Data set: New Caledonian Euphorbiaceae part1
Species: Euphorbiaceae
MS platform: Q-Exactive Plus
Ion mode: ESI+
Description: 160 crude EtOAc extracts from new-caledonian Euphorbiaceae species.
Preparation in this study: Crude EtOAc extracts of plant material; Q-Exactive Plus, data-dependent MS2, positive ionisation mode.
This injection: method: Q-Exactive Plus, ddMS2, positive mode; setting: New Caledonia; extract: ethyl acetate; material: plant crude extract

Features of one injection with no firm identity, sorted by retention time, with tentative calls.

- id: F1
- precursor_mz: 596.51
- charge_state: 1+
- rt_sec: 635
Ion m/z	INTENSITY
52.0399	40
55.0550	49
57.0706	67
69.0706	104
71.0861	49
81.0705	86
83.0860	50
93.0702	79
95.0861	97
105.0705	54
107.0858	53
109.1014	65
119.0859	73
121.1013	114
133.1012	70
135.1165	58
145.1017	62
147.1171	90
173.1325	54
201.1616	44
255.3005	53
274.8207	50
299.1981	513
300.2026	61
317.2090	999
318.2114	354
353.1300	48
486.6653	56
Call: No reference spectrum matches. No formula scored well. Small ions: 173.1325 C13H17+, 147.1171 C11H15+, 145.1017 C11H13+, 119.0859 C9H11+, 109.1014 C8H13+, 107.0858 C8H11+, 105.0705 C8H9+, 95.0861 C7H11+, 93.0702 C7H9+, 81.0705 C6H9+, 69.0706 C5H9+, 57.0706 C4H9+.

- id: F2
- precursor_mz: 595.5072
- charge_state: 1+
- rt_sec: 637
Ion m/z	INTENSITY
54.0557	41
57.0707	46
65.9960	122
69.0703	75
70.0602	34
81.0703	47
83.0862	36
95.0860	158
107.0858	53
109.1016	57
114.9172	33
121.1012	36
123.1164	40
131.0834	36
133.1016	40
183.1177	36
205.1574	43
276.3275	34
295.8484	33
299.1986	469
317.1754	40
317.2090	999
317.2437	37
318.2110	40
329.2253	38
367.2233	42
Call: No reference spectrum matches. No formula scored well. Small ions: 109.1016 C8H13+, 107.0858 C8H11+, 95.0860 C7H11+, 69.0703 C5H9+.

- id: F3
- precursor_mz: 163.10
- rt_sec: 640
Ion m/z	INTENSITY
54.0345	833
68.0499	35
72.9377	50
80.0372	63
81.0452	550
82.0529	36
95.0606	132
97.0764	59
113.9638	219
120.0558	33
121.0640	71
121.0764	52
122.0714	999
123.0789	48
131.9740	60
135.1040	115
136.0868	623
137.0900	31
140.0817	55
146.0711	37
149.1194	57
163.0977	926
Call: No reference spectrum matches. No formula scored well. Small ions: 121.0764 C7H9N2+, 95.0606 C5H7N2+, 81.0452 C4H5N2+, 54.0345 C3H4N+.

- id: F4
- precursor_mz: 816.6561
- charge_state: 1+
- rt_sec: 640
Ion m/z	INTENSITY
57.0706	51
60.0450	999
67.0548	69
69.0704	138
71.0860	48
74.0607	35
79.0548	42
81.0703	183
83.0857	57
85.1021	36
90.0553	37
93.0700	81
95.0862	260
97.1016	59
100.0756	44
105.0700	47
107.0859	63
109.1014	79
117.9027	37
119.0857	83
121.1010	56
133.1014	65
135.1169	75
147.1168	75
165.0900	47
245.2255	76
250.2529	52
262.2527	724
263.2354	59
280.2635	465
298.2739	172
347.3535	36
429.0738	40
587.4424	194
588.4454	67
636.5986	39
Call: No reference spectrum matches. No formula scored well. Small ions: 147.1168 C11H15+, 119.0857 C9H11+, 109.1014 C8H13+, 107.0859 C8H11+, 97.1016 C7H13+, 95.0862 C7H11+, 93.0700 C7H9+, 83.0857 C6H11+, 81.0703 C6H9+, 69.0704 C5H9+, 67.0548 C5H7+, 60.0450 C2H6NO+, 57.0706 C4H9+.

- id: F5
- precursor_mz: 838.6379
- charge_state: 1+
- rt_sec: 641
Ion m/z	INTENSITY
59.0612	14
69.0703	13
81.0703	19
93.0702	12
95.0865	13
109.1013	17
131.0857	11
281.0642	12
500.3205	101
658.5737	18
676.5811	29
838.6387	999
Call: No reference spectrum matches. No formula scored well. Small ions: 131.0857 C10H11+, 109.1013 C8H13+, 93.0702 C7H9+, 81.0703 C6H9+, 69.0703 C5H9+.

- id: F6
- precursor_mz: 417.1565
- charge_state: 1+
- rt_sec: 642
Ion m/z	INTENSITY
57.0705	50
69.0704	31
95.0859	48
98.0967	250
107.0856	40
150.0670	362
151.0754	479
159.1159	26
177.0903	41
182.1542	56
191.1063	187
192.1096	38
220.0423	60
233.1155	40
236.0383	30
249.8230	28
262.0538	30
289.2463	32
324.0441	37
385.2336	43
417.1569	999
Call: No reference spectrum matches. No formula scored well. Small ions: 107.0856 C8H11+, 98.0967 C6H12N+, 95.0859 C7H11+, 69.0704 C5H9+, 57.0705 C4H9+.

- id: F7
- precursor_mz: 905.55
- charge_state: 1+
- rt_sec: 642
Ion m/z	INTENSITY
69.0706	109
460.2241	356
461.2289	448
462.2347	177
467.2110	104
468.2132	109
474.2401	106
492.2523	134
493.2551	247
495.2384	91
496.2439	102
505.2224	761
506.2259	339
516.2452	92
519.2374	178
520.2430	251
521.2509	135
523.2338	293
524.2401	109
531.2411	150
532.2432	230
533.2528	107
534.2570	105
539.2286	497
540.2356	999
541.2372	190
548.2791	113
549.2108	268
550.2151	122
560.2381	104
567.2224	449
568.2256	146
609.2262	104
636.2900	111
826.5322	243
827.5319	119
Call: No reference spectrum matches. No formula scored well. Small ions: 69.0706 C5H9+.

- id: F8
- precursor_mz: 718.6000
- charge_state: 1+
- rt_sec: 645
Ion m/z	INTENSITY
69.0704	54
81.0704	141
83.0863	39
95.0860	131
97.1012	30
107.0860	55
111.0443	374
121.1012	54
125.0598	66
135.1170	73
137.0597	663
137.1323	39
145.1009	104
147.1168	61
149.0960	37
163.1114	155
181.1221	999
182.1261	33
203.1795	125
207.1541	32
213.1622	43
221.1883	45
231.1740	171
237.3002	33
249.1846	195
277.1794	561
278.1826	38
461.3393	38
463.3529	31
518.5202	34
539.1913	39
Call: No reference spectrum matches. No formula scored well. Small ions: 147.1168 C11H15+, 145.1009 C11H13+, 125.0598 C7H9O2+, 111.0443 C6H7O2+, 107.0860 C8H11+, 95.0860 C7H11+, 81.0704 C6H9+, 69.0704 C5H9+.

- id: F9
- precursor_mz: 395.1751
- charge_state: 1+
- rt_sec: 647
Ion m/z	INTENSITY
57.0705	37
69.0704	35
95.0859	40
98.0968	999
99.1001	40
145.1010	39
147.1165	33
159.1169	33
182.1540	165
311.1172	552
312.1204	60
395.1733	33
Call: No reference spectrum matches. No formula scored well. Small ions: 98.0968 C6H12N+.

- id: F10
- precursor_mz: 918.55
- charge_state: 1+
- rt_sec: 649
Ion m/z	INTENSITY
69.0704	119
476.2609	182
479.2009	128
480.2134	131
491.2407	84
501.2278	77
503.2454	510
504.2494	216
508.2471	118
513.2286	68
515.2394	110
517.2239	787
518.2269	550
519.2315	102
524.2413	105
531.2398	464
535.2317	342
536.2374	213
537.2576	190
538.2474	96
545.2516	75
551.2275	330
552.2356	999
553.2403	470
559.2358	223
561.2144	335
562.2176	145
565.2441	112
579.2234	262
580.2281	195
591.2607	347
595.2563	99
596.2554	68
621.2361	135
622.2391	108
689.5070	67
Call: Best ion formula, uncertain: C55H73N4O8+. The selected precursor is its M+1 isotope peak. Estimated probability 0.72.

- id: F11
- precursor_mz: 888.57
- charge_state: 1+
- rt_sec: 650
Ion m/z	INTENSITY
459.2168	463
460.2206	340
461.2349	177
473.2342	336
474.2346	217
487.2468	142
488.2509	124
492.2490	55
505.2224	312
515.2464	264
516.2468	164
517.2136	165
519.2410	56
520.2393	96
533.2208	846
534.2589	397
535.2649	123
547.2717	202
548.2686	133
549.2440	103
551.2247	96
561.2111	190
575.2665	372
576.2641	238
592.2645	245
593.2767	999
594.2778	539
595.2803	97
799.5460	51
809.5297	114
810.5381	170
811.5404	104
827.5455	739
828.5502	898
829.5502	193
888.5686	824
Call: Ion C55H75N4O6+, likely [M+H]+ of C55H74N4O6; structure open. The selected precursor is its M+1 isotope peak. Estimated probability 0.71.

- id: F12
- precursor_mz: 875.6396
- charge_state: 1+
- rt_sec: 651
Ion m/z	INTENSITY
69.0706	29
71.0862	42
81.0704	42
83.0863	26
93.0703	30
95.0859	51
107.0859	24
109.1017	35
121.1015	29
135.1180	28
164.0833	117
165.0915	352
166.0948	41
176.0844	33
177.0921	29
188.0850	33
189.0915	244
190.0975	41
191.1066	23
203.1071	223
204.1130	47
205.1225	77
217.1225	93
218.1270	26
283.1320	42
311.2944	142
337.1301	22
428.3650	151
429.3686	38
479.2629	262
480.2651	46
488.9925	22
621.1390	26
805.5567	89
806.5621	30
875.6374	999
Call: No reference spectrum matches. No formula scored well. Small ions: 165.0915 C10H13O2+, 109.1017 C8H13+, 107.0859 C8H11+, 95.0859 C7H11+, 93.0703 C7H9+, 83.0863 C6H11+, 81.0704 C6H9+, 71.0862 C5H11+, 69.0706 C5H9+.

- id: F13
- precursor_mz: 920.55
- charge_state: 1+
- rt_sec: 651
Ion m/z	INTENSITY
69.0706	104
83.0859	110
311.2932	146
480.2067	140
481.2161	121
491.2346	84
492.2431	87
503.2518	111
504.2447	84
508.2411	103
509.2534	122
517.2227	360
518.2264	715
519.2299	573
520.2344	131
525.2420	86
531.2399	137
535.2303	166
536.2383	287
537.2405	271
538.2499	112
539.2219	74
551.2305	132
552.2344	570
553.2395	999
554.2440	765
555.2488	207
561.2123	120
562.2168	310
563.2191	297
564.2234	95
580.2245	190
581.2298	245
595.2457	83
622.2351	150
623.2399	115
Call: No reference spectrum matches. No formula scored well. Small ions: 83.0859 C6H11+, 69.0706 C5H9+.

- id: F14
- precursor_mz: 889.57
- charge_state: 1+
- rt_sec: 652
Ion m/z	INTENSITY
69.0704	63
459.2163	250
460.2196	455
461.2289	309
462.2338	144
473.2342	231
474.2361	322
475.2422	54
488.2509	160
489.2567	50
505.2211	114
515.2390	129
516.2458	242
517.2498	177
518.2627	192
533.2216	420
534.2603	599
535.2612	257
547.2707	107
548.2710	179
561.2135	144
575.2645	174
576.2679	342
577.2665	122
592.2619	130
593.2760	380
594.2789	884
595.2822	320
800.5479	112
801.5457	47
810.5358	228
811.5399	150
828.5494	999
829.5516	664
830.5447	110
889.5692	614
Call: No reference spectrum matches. No formula scored well. Small ions: 69.0704 C5H9+.

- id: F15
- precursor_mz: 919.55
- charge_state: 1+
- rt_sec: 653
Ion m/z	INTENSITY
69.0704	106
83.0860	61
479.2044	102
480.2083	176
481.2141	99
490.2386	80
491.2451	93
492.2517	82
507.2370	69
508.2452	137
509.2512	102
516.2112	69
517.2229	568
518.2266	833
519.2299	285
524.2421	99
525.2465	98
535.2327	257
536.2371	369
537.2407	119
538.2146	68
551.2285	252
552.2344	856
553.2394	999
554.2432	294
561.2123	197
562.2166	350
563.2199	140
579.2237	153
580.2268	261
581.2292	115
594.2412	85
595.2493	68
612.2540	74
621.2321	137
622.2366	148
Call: Best ion formula, uncertain: C55H73N4O8+. The selected precursor is its M+2 isotope peak. Estimated probability 0.70.

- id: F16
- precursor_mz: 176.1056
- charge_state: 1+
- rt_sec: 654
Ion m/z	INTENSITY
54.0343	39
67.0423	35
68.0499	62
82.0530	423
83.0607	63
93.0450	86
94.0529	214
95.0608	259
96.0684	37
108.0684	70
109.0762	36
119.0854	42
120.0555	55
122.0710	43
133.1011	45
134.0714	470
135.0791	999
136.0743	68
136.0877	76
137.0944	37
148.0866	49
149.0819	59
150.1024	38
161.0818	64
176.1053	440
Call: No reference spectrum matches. No formula scored well. Small ions: 134.0714 C7H8N3+, 120.0555 C6H6N3+, 68.0499 C4H6N+.
